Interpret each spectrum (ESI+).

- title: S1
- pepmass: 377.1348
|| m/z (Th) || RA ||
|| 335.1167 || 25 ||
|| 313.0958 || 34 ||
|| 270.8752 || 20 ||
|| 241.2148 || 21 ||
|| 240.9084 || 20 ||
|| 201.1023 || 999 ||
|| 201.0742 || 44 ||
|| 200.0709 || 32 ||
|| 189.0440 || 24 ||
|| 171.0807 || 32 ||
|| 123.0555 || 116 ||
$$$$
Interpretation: Best ion formula, uncertain: C18H21N2O7+. Confidence 0.62. Energy setting: 30.
Peak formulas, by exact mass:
  m/z 123.0555 C6H7N2O+
  m/z 201.1023 C12H13N2O+ (C6H8O6 lost)

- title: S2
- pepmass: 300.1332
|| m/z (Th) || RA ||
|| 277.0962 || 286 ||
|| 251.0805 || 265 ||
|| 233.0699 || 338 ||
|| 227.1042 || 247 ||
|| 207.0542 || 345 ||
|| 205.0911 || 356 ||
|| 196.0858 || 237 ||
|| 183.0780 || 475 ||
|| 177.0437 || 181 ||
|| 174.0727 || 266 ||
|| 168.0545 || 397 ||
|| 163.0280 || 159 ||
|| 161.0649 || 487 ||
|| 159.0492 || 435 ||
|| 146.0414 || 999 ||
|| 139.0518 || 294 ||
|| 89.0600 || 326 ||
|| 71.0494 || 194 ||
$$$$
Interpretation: Fragments with one fitting formula: 89.0600 C4H9O2+, 71.0494 C4H7O+. Energy setting: 40.

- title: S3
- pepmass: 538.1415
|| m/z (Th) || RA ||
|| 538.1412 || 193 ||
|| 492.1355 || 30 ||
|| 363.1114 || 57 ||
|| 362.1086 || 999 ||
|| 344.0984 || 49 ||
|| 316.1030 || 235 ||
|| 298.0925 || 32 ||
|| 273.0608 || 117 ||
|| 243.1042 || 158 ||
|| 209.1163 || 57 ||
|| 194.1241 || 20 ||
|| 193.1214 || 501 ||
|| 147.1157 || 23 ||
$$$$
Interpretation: Mass differences fit C6H8O6 to 362.1086. Ranked ion formulas (unconfirmed): C24H29ClN3O7S+ 0.10. Energy setting: 25.

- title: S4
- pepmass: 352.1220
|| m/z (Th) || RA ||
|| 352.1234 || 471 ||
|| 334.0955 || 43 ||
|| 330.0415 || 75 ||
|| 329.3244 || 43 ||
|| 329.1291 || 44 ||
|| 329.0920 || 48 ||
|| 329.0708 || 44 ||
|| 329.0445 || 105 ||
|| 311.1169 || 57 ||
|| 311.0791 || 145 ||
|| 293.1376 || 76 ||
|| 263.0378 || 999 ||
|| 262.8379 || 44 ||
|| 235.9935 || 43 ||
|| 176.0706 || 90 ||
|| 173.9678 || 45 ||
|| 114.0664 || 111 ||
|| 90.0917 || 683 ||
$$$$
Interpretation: Fragments with one fitting formula: 114.0664 C4H8N3O+, 90.0917 C4H12NO+. Energy setting: 10.

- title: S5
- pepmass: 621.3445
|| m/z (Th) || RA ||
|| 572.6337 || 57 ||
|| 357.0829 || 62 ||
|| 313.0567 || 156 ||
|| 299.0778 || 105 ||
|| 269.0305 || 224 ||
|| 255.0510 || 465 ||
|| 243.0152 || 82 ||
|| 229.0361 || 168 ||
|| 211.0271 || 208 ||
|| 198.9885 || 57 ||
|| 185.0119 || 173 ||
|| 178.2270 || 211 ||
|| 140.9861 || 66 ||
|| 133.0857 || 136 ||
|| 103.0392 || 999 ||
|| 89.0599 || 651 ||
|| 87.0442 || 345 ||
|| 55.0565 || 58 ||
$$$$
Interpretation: Fragments with one fitting formula: 133.0857 C6H13O3+, 103.0392 C4H7O3+, 89.0599 C4H9O2+, 87.0442 C4H7O2+. Energy setting: 50.

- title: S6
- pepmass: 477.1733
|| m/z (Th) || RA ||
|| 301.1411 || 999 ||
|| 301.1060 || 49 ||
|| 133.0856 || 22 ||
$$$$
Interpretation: Best ion formula, uncertain: C22H30NaO10+. This scan alone may not settle the call. Confidence 0.81. Energy setting: 30.
Peak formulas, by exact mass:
  m/z 301.1060 C15H18NaO5+ (C7H12O5 lost)
  m/z 301.1411 C16H22NaO4+ (C6H8O6 lost)

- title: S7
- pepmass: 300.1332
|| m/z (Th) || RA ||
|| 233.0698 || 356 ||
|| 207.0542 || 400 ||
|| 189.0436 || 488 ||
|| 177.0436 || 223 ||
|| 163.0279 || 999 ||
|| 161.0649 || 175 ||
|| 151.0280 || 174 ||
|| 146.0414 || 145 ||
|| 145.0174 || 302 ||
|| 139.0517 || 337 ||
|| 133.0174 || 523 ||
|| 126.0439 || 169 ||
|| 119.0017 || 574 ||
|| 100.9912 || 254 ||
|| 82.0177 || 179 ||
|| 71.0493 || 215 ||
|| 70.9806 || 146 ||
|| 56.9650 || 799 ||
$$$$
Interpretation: Reads as calcium adduct ion (CaC9H26NO7+). Confidence 0.64. Energy setting: 60.

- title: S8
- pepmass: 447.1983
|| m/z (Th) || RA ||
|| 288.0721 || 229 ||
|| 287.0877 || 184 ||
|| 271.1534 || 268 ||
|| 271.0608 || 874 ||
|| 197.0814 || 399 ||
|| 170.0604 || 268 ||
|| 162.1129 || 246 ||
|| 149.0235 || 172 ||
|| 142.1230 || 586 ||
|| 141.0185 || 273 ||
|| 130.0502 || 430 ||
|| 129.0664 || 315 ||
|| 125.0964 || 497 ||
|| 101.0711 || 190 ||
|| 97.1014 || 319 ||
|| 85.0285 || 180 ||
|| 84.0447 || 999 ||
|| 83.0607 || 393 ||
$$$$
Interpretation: Best ion formula, uncertain: C19H31N2O10+. Likely class: Carboxylic acids and derivatives. Confidence 0.85. Energy setting: 40.
Peak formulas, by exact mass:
  m/z 83.0607 C4H7N2+
  m/z 84.0447 C4H6NO+
  m/z 85.0285 C4H5O2+
  m/z 97.1014 C7H13+
  m/z 101.0711 C4H9N2O+
  m/z 125.0964 C8H13O+
  m/z 129.0664 C5H9N2O2+
  m/z 130.0502 C5H8NO3+
  m/z 141.0185 C6H5O4+
  m/z 142.1230 C8H16NO+
  m/z 149.0235 C8H5O3+
  m/z 162.1129 C7H16NO3+
  m/z 170.0604 C11H8NO+
  m/z 197.0814 C10H13O4+
  m/z 287.0877 C11H15N2O7+ (C8H16O3 lost)
  m/z 288.0721 C11H14NO8+ (C8H17NO2 lost)

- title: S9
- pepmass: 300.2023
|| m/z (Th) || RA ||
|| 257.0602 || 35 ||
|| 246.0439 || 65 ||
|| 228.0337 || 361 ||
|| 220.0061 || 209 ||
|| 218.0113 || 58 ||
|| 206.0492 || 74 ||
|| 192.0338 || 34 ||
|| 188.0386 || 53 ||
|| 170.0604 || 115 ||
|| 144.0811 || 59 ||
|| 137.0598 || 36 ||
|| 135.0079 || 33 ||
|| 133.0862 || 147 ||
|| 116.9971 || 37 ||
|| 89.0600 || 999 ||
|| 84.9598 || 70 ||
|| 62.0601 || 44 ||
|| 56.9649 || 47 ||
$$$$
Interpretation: Tentatively Hexaethylene glycol, OCCOCCOCCOCCOCCOCCO (C12H26O7, [M+NH4]+). Likely class: Organooxygen compounds. Confidence 0.56. Energy setting: 40.
Peak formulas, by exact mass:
  m/z 89.0600 C4H9O2+
  m/z 133.0862 C6H13O3+ (C6H17NO4 lost)
Ranked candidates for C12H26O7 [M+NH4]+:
  Hexaethylene glycol, OCCOCCOCCOCCOCCOCCO 0.56
  something else 0.44

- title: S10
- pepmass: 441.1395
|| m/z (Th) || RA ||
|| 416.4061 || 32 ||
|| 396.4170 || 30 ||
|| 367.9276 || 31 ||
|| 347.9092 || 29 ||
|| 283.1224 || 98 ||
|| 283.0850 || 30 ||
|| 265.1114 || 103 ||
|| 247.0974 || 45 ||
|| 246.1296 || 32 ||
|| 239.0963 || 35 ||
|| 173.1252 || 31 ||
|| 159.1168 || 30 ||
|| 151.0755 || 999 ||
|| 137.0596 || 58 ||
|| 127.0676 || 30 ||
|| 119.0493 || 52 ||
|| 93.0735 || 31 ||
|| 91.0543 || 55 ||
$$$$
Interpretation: Fragments with one fitting formula: 151.0755 C9H11O2+, 91.0543 C7H7+. Energy setting: 40.

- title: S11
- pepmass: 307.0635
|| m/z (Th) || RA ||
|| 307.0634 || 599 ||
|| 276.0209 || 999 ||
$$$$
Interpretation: Mass differences fit CH5N to 276.0209. Ranked ion formulas (unconfirmed): C18H12ClN2O+ 0.55. Top candidate: [M+H]+ of C18H11ClN2O. Energy setting: 10.

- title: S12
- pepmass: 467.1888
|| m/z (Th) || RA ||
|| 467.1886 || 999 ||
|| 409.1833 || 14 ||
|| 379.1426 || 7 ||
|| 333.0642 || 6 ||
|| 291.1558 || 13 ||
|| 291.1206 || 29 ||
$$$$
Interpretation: Best ion formula, uncertain: C21H32NaO10+. Confidence 0.89. Energy setting: 25.
Peak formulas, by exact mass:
  m/z 291.1206 C14H20NaO5+ (C7H12O5 lost)
  m/z 409.1833 C19H30NaO8+ (C2H2O2 lost)
  m/z 467.1886 precursor

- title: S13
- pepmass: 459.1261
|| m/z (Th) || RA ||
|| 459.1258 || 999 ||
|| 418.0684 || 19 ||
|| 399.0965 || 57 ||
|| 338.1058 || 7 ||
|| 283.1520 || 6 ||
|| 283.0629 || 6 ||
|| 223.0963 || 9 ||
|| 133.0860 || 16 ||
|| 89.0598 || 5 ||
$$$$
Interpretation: The ion is C19H27N2O7S2+. This scan alone may not settle the call. Energy setting: 10.

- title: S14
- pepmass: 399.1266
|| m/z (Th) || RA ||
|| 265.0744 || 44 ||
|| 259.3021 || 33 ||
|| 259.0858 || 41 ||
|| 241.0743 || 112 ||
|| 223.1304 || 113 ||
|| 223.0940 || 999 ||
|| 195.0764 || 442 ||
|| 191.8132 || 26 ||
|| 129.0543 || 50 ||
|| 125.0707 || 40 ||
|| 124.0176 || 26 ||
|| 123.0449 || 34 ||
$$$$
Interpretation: Best ion formula, uncertain: C16H24NaO10+. Confidence 0.86. Energy setting: 30.
Peak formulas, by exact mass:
  m/z 129.0543 C6H9O3+
  m/z 223.0940 C10H16NaO4+ (C6H8O6 lost)
  m/z 223.1304 C11H20NaO3+ (C5H4O7 lost)

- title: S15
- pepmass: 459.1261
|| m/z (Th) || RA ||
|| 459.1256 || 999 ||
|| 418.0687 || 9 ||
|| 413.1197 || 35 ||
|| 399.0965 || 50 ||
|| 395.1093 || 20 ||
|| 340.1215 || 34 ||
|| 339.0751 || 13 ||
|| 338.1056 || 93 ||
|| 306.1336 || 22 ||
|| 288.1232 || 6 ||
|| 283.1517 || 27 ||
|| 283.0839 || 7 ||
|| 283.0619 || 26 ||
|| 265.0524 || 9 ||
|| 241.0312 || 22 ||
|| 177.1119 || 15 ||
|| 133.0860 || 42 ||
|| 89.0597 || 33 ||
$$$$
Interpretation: Likely formula C19H26N2O7S2 ([M+H]+, ion C19H27N2O7S2+). This scan alone may not settle the call. Confidence 0.91. Energy setting: 15.
Peak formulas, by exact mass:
  m/z 89.0597 C4H9O2+
  m/z 133.0860 C6H13O3+
  m/z 177.1119 C8H17O4+
  m/z 265.0524 C13H13O4S+ (C6H14N2O3S lost)
  m/z 283.0619 C17H15S2+ (C2H12N2O7 lost)
  m/z 288.1232 C16H18NO4+ (C3H9NO3S2 lost)
  m/z 306.1336 C16H20NO5+ (C3H7NO2S2 lost)
  m/z 338.1056 C16H20NO5S+ (C3H7NO2S lost)
  m/z 340.1215 C16H22NO5S+ (C3H5NO2S lost)
  m/z 395.1093 C18H23N2O4S2+ (CH2O2 + H2O lost)
  m/z 413.1197 C18H25N2O5S2+ (CH2O2 lost)
  m/z 459.1256 precursor
Ranked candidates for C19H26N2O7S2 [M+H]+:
  CC(Cc1ccc(C(C)C(=O)NC(CSSCC(N)C(=O)O)C(=O)O)cc1)C(=O)O (in silico) 0.16
  something else 0.84

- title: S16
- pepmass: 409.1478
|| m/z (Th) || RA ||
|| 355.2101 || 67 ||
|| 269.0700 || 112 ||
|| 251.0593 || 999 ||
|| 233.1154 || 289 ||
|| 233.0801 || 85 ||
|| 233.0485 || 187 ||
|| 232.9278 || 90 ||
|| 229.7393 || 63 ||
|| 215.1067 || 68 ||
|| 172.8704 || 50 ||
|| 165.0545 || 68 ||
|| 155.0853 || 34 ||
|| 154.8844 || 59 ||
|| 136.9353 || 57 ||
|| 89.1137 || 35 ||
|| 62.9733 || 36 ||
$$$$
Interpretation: The ion is C18H26NaO9+. Another ion of the same compound would help confirm this. Some main peaks are unassigned, so the spectrum may be mixed. Energy setting: 40.

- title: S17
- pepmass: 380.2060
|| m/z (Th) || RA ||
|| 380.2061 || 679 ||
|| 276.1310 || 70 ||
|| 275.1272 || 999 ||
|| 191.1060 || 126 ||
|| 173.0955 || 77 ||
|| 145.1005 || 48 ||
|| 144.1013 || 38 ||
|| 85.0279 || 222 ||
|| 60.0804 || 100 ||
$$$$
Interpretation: The ion is C20H30NO6+. Energy setting: 25.

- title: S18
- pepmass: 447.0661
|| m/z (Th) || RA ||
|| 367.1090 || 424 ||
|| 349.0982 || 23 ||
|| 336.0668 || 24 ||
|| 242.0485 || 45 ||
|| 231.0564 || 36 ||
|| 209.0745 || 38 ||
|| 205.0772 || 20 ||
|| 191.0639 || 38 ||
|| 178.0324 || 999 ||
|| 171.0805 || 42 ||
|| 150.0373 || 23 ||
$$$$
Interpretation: Mass differences fit SO3 to 367.1090. Ranked ion formulas (unconfirmed): C18H20N2NaO6S2+ 0.48. Energy setting: 40.

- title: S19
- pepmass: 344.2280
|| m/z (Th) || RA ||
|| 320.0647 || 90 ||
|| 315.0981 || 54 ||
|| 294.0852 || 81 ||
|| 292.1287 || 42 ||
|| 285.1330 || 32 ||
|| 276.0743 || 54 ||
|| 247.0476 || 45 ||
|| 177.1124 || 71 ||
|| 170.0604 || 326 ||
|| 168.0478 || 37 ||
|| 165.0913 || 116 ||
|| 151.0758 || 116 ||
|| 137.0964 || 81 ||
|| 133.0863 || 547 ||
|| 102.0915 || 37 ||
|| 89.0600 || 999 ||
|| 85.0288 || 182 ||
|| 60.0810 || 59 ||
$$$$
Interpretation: Tentatively heptaethylene glycol, OCCOCCOCCOCCOCCOCCOCCO (C14H30O8, [M+NH4]+). Likely class: Organooxygen compounds. Confidence 0.62. Energy setting: 30.
Peak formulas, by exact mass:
  m/z 85.0288 C4H5O2+
  m/z 89.0600 C4H9O2+
  m/z 133.0863 C6H13O3+
  m/z 137.0964 C9H13O+
  m/z 151.0758 C9H11O2+ (C5H23NO6 lost)
  m/z 165.0913 C10H13O2+ (C4H21NO6 lost)
  m/z 177.1124 C8H17O4+ (C6H17NO4 lost)
Ranked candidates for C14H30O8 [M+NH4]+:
  heptaethylene glycol, OCCOCCOCCOCCOCCOCCOCCO 0.62
  something else 0.38

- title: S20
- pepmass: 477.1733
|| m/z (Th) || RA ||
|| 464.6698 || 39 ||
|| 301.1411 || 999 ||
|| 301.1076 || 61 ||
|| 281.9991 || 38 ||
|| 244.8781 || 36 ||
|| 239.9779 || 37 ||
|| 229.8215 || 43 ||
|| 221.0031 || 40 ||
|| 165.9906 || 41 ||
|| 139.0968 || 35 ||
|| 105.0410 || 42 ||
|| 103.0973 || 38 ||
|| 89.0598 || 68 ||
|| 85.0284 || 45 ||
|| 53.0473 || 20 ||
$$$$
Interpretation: Likely formula C22H30O10 ([M+Na]+, ion C22H30NaO10+). Confidence 0.84. Energy setting: 40.
Peak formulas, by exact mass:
  m/z 85.0284 C4H5O2+
  m/z 89.0598 C4H9O2+
  m/z 301.1076 C17H17O5+ (C5H13NaO5 lost)
  m/z 301.1411 C16H22NaO4+ (C6H8O6 lost)

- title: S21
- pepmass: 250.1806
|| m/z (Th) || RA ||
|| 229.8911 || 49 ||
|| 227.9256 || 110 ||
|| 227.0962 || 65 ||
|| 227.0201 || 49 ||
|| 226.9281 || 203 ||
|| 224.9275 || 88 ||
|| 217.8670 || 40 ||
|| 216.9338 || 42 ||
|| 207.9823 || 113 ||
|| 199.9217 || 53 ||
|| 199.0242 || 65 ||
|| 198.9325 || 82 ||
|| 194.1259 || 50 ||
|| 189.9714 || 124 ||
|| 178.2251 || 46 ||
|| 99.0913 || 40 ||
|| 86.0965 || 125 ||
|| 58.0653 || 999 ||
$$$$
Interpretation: Likely formula C15H23NO2 ([M+H]+, ion C15H24NO2+). Confidence 0.80. Energy setting: 30.
Peak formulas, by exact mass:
  m/z 58.0653 C3H8N+ (C12H16O2 lost)
  m/z 86.0965 C5H12N+ (C10H12O2 lost)
Ranked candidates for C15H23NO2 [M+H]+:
  N,O-Desmethyltramadol, CN(C)CC1CCCCC1(O)c1cccc(O)c1 0.43
  COc1cccc(C2(O)CCCC2CN(C)C)c1 0.03
  something else 0.54

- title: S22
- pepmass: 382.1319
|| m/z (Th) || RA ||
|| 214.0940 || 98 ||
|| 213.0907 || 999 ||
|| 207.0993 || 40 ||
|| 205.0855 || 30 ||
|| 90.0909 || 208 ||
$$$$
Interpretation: Likely formula C18H23NO6S ([M+H]+, ion C18H24NO6S+). Confidence 0.77. Energy setting: 30.
Peak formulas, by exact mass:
  m/z 90.0909 C4H12NO+
  m/z 213.0907 C14H13O2+ (C4H11NO4S lost)

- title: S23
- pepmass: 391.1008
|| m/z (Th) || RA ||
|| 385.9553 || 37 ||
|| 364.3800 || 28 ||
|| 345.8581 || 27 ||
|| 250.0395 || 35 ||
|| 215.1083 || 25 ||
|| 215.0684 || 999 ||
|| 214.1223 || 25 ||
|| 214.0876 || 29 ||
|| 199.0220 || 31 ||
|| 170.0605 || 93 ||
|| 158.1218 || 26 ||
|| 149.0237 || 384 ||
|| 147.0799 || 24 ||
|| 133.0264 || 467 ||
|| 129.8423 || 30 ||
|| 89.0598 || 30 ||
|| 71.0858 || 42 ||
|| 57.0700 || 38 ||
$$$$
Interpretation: Likely formula C17H20O9 ([M+Na]+, ion C17H20NaO9+). Likely class: Organooxygen compounds. Confidence 0.77. Energy setting: 30.
Peak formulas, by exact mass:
  m/z 71.0858 C5H11+
  m/z 133.0264 C6H6NaO2+
  m/z 149.0237 C8H5O3+
  m/z 215.0684 C11H12NaO3+ (C6H8O6 lost)

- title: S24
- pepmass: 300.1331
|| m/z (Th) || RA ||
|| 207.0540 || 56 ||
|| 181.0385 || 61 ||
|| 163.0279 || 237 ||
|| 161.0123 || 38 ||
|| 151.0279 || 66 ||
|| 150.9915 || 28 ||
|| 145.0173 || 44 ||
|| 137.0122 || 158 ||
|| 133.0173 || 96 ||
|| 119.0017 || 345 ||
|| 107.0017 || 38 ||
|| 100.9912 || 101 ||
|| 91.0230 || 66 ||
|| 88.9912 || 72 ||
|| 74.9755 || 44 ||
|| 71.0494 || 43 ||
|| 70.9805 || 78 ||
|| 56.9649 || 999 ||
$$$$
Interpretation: Reads as calcium adduct ion (CaC9H26NO7+). Confidence 0.64. Energy setting: 80.

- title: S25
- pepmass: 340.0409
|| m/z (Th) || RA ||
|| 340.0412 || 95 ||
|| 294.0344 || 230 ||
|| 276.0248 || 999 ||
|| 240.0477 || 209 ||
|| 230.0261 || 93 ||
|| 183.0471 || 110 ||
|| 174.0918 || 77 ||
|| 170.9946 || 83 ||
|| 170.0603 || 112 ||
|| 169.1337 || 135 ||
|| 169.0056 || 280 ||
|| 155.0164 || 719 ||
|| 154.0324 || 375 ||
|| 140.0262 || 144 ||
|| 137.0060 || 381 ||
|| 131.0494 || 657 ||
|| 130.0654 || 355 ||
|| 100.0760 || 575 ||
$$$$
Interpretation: Best ion formula, uncertain: C15H15ClNO4S+. Confidence 0.69. Energy setting: 30.
Peak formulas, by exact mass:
  m/z 100.0760 C5H10NO+
  m/z 130.0654 C9H8N+
  m/z 131.0494 C9H7O+
  m/z 137.0060 C7H5OS+
  m/z 140.0262 C7H7ClN+
  m/z 154.0324 C7H8NOS+ (C8H7ClO3 lost)
  m/z 155.0164 C7H7O2S+ (C8H8ClNO2 lost)
  m/z 169.0056 C8H6ClO2+ (C7H9NO2S lost)
  m/z 170.0603 C11H8NO+ (C4H7ClO3S lost)
  m/z 174.0918 C11H12NO+ (C4H3ClO3S lost)
  m/z 183.0471 C9H11O2S+ (C6H4ClNO2 lost)
  m/z 240.0477 C14H10NOS+ (CH5ClO3 lost)
  m/z 276.0248 C14H11ClNOS+ (CH2O2 + H2O lost)
  m/z 340.0412 precursor

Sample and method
Source given for the study: Homo sapiens
Dataset: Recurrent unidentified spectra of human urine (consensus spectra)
